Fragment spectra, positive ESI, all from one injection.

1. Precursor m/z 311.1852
    {111.044, 5} = C6H7O2+
    {153.055, 10} = C8H9O3+ (loss of C9H18O2)
    {181.050, 5} = C9H9O4+ (loss of C8H18O)
    {181.122, 4}
    {191.107, 5} = C12H15O2+ (loss of C5H12O3)
    {209.117, 100} = C12H17O3+ (loss of C5H10O2)
    {237.112, 67} = C13H17O4+ (loss of C4H10O)
    {255.123, 11} = C13H19O5+ (loss of C4H8)
    {276.204, 4}
    {293.177, 5}
    {293.233, 3}
    {311.186, 3} = precursor
-> C17H27O5+; most likely C17H26O5 as [M+H]+. No structure assigned. Retention time: 9.2 min.

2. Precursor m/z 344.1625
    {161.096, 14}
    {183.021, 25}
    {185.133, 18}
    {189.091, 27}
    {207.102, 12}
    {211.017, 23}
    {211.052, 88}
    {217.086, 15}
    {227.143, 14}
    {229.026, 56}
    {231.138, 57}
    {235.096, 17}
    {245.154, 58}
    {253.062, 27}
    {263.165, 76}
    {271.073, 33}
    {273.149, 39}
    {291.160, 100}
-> Not annotated. Retention time: 9.2 min.

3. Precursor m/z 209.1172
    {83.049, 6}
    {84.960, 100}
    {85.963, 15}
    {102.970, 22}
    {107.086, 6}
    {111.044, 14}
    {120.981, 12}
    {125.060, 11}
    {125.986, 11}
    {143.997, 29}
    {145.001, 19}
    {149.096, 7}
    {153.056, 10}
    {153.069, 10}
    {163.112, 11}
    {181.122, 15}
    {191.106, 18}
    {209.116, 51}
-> Ion formula C12H17O3+; adduct and structure open. A better scan would help confirm this. Retention time: 9.3 min.

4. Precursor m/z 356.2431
    {108.095, 3}
    {109.101, 3}
    {111.043, 3}
    {119.086, 3}
    {153.055, 4} = C8H9O3+
    {181.050, 4}
    {209.117, 80} = C12H17O3+ (loss of C7H17NO2)
    {237.112, 100}
    {255.122, 26} = C13H19O5+ (loss of C6H15N)
    {293.174, 17} = C17H25O4+ (loss of C2H9NO)
    {311.185, 44} = C17H27O5+ (loss of C2H7N)
    {315.157, 7}
    {328.228, 6}
-> C19H34NO5+; most likely C19H30O5 as [M+NH4]+. No structure assigned. Retention time: 9.3 min.

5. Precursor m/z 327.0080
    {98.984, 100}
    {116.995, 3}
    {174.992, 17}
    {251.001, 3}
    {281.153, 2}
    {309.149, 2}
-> Ion formula probably C9H19Cl3O4P+. Retention time: 9.5 min.
Possible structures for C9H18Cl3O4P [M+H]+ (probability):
Tris(2-chloropropyl) phosphate, CC(Cl)COP(=O)(OCC(C)Cl)OCC(C)Cl, p=38%
Tris(1-chloro-2-propyl)phosphate, CC(CCl)OP(=O)(OC(C)CCl)OC(C)CCl, p=17%
bis(1-chloropropan-2-yl) 2-chloropropyl phosphate, CC(Cl)COP(=O)(OC(C)CCl)OC(C)CCl, p=6%
1-chloropropan-2-yl bis(2-chloropropyl) phosphate, CC(Cl)COP(=O)(OCC(C)Cl)OC(C)CCl, p=4%
Tris(3-chloropropyl) phosphate, O=P(OCCCCl)(OCCCCl)OCCCCl, p=4%
none of these, p=31%

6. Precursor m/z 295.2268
    {79.054, 11} = C6H7+
    {81.070, 20} = C6H9+
    {93.070, 19} = C7H9+
    {95.049, 15} = C6H7O+
    {95.086, 20} = C7H11+
    {99.080, 16} = C6H11O+ (loss of C12H20O2)
    {107.086, 12} = C8H11+ (loss of C10H20O3)
    {109.101, 13} = C8H13+ (loss of C10H18O3)
    {121.101, 14} = C9H13+ (loss of C9H18O3)
    {133.101, 8} = C10H13+ (loss of C8H18O3)
    {137.096, 11} = C9H13O+ (loss of C9H18O2)
    {151.112, 34} = C10H15O+ (loss of C8H16O2)
    {161.132, 9} = C12H17+ (loss of C6H14O3)
    {221.153, 10} = C14H21O2+ (loss of C4H10O)
    {250.216, 15}
    {277.216, 79} = C18H29O2+ (loss of H2O)
    {278.219, 48}
    {295.226, 100} = precursor
-> Tentatively the lipid FA 18:3;O (C18H30O3, [M+H]+). Retention time: 9.5 min.

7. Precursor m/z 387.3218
    {81.070, 4} = C6H9+
    {95.085, 4} = C7H11+
    {115.087, 100} = C5H11N2O+
    {116.071, 9} = C5H10NO2+
    {121.101, 4}
    {135.117, 4} = C10H15+
    {141.128, 5} = C9H17O+
    {151.111, 4}
    {169.122, 4}
    {268.264, 4} = C17H34NO+ (loss of C4H9NO3)
    {277.216, 14} = C18H29O2+ (loss of C3H14N2O2)
    {295.227, 22} = C18H31O3+ (loss of C3H12N2O)
    {333.291, 4}
    {351.300, 8}
    {369.204, 4}
    {369.263, 6}
    {369.312, 11} = C21H41N2O3+ (loss of H2O)
    {387.322, 5} = precursor
-> Tentatively 3-hydroxyhexadecanoyl ornithine, CCCCCCCCCCCCCC(O)CC(=O)NC(CCCN)C(=O)O or a related isomer (C21H42N2O4, [M+H]+). Retention time: 9.5 min.

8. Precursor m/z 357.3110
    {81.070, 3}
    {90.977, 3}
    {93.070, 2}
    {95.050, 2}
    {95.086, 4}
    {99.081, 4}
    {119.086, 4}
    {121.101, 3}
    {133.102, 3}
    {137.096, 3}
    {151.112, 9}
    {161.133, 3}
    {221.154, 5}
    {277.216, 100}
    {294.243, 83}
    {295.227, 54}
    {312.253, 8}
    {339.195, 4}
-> Ion formula probably C20H41N2O3+. This spectrum alone may not be enough to confirm it. Much of the strong signal is not assigned to this ion. Retention time: 9.5 min.

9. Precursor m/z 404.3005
    {81.070, 4} = C6H9+
    {93.070, 6} = C7H9+
    {95.086, 6} = C7H11+
    {99.081, 10} = C6H11O+
    {107.086, 5} = C8H11+
    {109.101, 4} = C8H13+
    {133.101, 6} = C10H13+
    {141.128, 18} = C9H17O+
    {147.117, 4}
    {151.112, 4} = C10H15O+
    {161.133, 4} = C12H17+
    {163.112, 6} = C11H15O+
    {169.122, 10} = C10H17O2+
    {259.206, 6} = C18H27O+ (loss of C3H15NO5)
    {277.217, 42} = C18H29O2+ (loss of C3H13NO4)
    {295.227, 100} = C18H31O3+ (loss of C3H11NO3)
    {351.254, 6} = C21H35O4+ (loss of 2 H2O + NH3)
    {369.264, 52} = C21H37O5+ (loss of H2O + NH3)
-> Tentatively the lipid MG 18:2;O2 (C21H38O6, [M+NH4]+). Retention time: 9.5 min.

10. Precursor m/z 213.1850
    {79.055, 9} = C6H7+ (loss of C7H18O2)
    {81.070, 54} = C6H9+ (loss of C7H16O2)
    {83.086, 17} = C6H11+ (loss of C7H14O2)
    {84.960, 3}
    {85.065, 4} = C5H9O+ (loss of C8H16O)
    {88.076, 4}
    {93.070, 19} = C7H9+ (loss of C6H16O2)
    {95.086, 86} = C7H11+ (loss of C6H14O2)
    {97.101, 10} = C7H13+ (loss of C6H12O2)
    {99.080, 6} = C6H11O+ (loss of C7H14O)
    {107.086, 21} = C8H11+ (loss of C5H14O2)
    {109.101, 16} = C8H13+ (loss of C5H12O2)
    {113.096, 6} = C7H13O+ (loss of C6H12O)
    {121.101, 29}
    {135.117, 22} = C10H15+ (loss of C3H10O2)
    {137.133, 8} = C10H17+ (loss of C3H8O2)
    {177.164, 15} = C13H21+ (loss of 2 H2O)
    {213.185, 100} = precursor
-> C13H25O2+; most likely C13H24O2 as [M+H]+. No structure assigned. Retention time: 9.5 min.

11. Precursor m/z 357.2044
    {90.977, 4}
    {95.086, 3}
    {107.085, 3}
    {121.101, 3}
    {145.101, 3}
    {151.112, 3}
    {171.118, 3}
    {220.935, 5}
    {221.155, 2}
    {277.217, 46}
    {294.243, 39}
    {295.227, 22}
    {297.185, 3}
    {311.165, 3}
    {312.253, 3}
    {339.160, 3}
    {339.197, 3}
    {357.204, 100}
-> Ion formula probably C20H30NaO4+. A better scan would help confirm this. Retention time: 9.6 min.

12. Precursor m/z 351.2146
    {81.070, 7} = C6H9+
    {107.086, 6} = C8H11+
    {109.065, 5} = C7H9O+
    {109.101, 8} = C8H13+
    {133.101, 7} = C10H13+
    {145.101, 8} = C11H13+
    {149.096, 5} = C10H13O+
    {159.117, 5} = C12H15+ (loss of C6H17NaO5)
    {173.133, 5} = C13H17+ (loss of C5H15NaO5)
    {209.116, 6} = C10H18NaO3+ (loss of C8H14O2)
    {277.217, 8} = C18H29O2+ (loss of H3NaO3)
    {287.198, 6} = C17H28NaO2+ (loss of CH2O2 + H2O)
    {298.189, 5}
    {315.196, 6}
    {316.198, 18}
    {333.206, 7}
    {334.210, 8}
    {351.214, 100} = precursor
-> Ion formula probably C18H32NaO5+. This ion alone may not settle the call. Retention time: 9.6 min.

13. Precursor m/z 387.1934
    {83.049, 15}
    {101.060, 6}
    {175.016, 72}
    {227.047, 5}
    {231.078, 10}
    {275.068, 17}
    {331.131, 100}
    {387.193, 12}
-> Precursor loses C4H8 to 331.131. Low-mass fragments fit 101.060 C5H9O2+, 83.049 C5H7O+. Ranked ion formulas (unconfirmed): C19H32O6P+ (score 0.44, explains 100%). Retention time: 9.6 min.

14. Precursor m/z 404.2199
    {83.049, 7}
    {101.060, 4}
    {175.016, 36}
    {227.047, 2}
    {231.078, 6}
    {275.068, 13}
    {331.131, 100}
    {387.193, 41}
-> Likely metal adduct ion. Retention time: 9.6 min.

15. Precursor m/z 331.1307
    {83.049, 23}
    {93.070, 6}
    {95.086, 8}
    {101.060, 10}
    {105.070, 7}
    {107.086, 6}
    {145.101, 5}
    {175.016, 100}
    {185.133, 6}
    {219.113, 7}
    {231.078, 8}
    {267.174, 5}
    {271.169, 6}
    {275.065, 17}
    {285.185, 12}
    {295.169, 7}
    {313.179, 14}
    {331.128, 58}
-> Low-mass fragments fit 145.101 C11H13+, 107.086 C8H11+, 105.070 C8H9+, 101.060 C5H9O2+, 95.086 C7H11+, 93.070 C7H9+, 83.049 C5H7O+. Ranked ion formulas (unconfirmed): C15H24O6P+ (score 0.41, explains 66%). Retention time: 9.6 min.

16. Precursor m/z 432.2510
    {83.049, 7} = C5H7O+
    {101.060, 4}
    {175.016, 32} = C6H8O4P+
    {231.078, 6} = C10H16O4P+
    {275.068, 12} = C11H16O6P+ (loss of C10H23N)
    {331.131, 100} = C15H24O6P+ (loss of C6H15N)
    {387.194, 47} = C19H32O6P+ (loss of C2H7N)
    {432.248, 2} = precursor
-> Ion formula probably C21H39NO6P+. This ion alone may not settle the call. Retention time: 9.6 min.

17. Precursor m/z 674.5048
    {99.080, 7} = C6H11O+
    {101.096, 5} = C6H13O+
    {115.075, 15} = C6H11O2+
    {117.091, 100} = C6H13O2+
    {133.903, 2}
    {175.133, 32} = C9H19O3+
    {192.197, 3}
    {233.175, 14} = C12H25O4+
    {239.200, 3}
    {291.216, 3}
-> [M+NH4]+ of C33H68O12, probably PPG (11), CC(O)COC(C)COC(C)COC(C)COC(C)COC(C)COC(C)COC(C)COC(C)COC(C)COC(C)CO. Likely class: Organooxygen compounds. Retention time: 9.6 min.
Possible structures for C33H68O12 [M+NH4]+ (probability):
PPG (11), CC(O)COC(C)COC(C)COC(C)COC(C)COC(C)COC(C)COC(C)COC(C)COC(C)COC(C)CO, p=71%
none of these, p=29%

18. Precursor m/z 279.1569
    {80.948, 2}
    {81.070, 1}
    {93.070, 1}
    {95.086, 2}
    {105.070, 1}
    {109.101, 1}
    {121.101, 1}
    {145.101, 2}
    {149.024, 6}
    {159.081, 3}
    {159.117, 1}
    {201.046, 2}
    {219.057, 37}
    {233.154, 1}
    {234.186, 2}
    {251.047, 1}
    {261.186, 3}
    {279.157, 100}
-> Ion formula probably C14H24NaO4+. Retention time: 9.6 min.

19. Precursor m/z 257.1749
    {81.070, 14} = C6H9+ (loss of C8H16O4)
    {83.086, 7} = C6H11+ (loss of C8H14O4)
    {95.086, 24} = C7H11+ (loss of C7H14O4)
    {105.070, 10} = C8H9+ (loss of C6H16O4)
    {119.086, 15} = C9H11+ (loss of C5H14O4)
    {121.101, 7} = C9H13+ (loss of C5H12O4)
    {123.080, 9} = C8H11O+ (loss of C6H14O3)
    {133.101, 15} = C10H13+ (loss of C4H12O4)
    {135.117, 8} = C10H15+ (loss of C4H10O4)
    {137.133, 10} = C10H17+ (loss of C4H8O4)
    {147.117, 8} = C11H15+ (loss of C3H10O4)
    {161.133, 64} = C12H17+ (loss of C2H8O4)
    {171.117, 18} = C13H15+ (loss of CH10O4)
    {179.143, 37} = C12H19O+ (loss of C2H6O3)
    {189.128, 23} = C13H17O+ (loss of CH8O3)
    {199.112, 7}
    {207.138, 16} = C13H19O2+ (loss of CH6O2)
    {243.159, 100} = C13H23O4+ (loss of CH2)
-> Tentatively the lipid FA 13:2;O2 methyl ester (C14H24O4, [M+H]+). Retention time: 9.6 min.

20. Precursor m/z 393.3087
    {126.053, 42} = C4H9NNaO2+
    {268.264, 26} = C17H34NO+ (loss of C4H8NNaO2)
    {290.246, 41} = C17H33NNaO+ (loss of C4H9NO2)
    {335.304, 55} = C19H40N2NaO+ (loss of C2H2O2)
    {393.309, 100} = precursor
-> Likely Myristamidopropyl betaine, CCCCCCCCCCCCCC(=O)NCCC[N+](C)(C)CC(=O)[O-] or a close isomer (C21H42N2O3, [M+Na]+). Retention time: 9.7 min.
Possible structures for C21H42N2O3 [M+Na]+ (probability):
Myristamidopropyl betaine, CCCCCCCCCCCCCC(=O)NCCC[N+](C)(C)CC(=O)[O-], p=74%
none of these, p=26%

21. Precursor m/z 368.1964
    {178.121, 5} = C9H17NNaO+ (loss of C9H15ClO2)
    {332.220, 100} = C18H31NNaO3+ (loss of HCl)
    {368.197, 52} = precursor
-> Ion formula probably C18H32ClNNaO3+. Retention time: 9.7 min.

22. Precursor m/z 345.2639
    {81.070, 29} = C6H9+
    {85.101, 50} = C6H13+
    {93.070, 21} = C7H9+
    {95.086, 35} = C7H11+
    {97.101, 19} = C7H13+
    {107.086, 24} = C8H11+
    {113.096, 59} = C7H13O+
    {121.101, 44} = C9H13+
    {125.096, 22} = C8H13O+
    {139.112, 39} = C9H15O+
    {147.117, 19} = C11H15+ (loss of C8H22O5)
    {149.096, 21} = C10H13O+ (loss of C9H24O4)
    {165.128, 24} = C11H17O+ (loss of C8H20O4)
    {183.138, 17} = C11H19O2+ (loss of C8H18O3)
    {185.118, 21} = C10H17O3+ (loss of C9H20O2)
    {277.217, 100} = C18H29O2+ (loss of CH8O3)
    {295.227, 48} = C18H31O3+ (loss of CH6O2)
    {309.243, 37} = C19H33O3+ (loss of 2 H2O)
-> Tentatively the lipid FA 18:1;O3 methyl ester (C19H36O5, [M+H]+). Retention time: 9.7 min.

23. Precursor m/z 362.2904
    {81.070, 14} = C6H9+
    {85.101, 34} = C6H13+
    {95.086, 19} = C7H11+
    {97.101, 14} = C7H13+
    {107.086, 16} = C8H11+
    {113.096, 53} = C7H13O+
    {121.101, 26} = C9H13+
    {125.096, 18} = C8H13O+
    {139.112, 30} = C9H15O+
    {149.096, 17} = C10H13O+
    {165.128, 20} = C11H17O+ (loss of C8H23NO4)
    {183.138, 14} = C11H19O2+ (loss of C8H21NO3)
    {185.117, 23} = C10H17O3+ (loss of C9H23NO2)
    {203.128, 14} = C10H19O4+ (loss of C9H21NO)
    {217.143, 14} = C11H21O4+ (loss of C8H19NO)
    {277.217, 100} = C18H29O2+ (loss of CH11NO3)
    {295.227, 81} = C18H31O3+ (loss of CH9NO2)
    {309.243, 77} = C19H33O3+ (loss of 2 H2O + NH3)
-> Tentatively the lipid FA 18:1;O3 methyl ester (C19H36O5, [M+NH4]+). Retention time: 9.7 min.

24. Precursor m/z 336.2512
    {95.086, 3} = C7H11+
    {98.096, 3} = C6H12N+
    {109.102, 3} = C8H13+
    {116.107, 2} = C6H14NO+
    {140.038, 5}
    {180.100, 51} = C8H15NNaO2+ (loss of C10H20O)
    {194.116, 3} = C9H17NNaO2+ (loss of C9H18O)
    {213.128, 3}
    {219.138, 2}
    {259.169, 2}
    {273.186, 4}
    {283.171, 3}
    {287.128, 11}
    {301.181, 4}
    {305.141, 5}
    {319.154, 5}
    {319.192, 7}
    {336.252, 100} = precursor
-> Ion formula probably C18H35NNaO3+. A better scan would help confirm this. Retention time: 9.7 min.

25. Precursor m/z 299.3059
    {95.086, 3}
    {211.206, 2}
    {268.264, 100} = C17H34NO+ (loss of CH5N)
    {282.280, 14} = C18H36NO+ (loss of NH3)
    {299.306, 32} = precursor
-> Tentatively N-[3-(methylamino)propyl]tetradecanamide, CCCCCCCCCCCCCC(=O)NCCCNC or a related isomer (C18H38N2O, [M+H]+). Retention time: 9.7 min.
Possible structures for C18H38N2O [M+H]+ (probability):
N-[3-(methylamino)propyl]tetradecanamide, CCCCCCCCCCCCCC(=O)NCCCNC, p=66%
none of these, p=34%

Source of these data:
Source given for the study: environmental samples
MS platform: Q Exactive
Study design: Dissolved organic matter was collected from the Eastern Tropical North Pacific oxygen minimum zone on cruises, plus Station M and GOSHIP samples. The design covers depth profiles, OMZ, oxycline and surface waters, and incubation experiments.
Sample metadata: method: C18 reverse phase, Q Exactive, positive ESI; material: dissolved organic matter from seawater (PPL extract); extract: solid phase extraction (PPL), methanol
Study: Lab ETNP 2017 and 2018
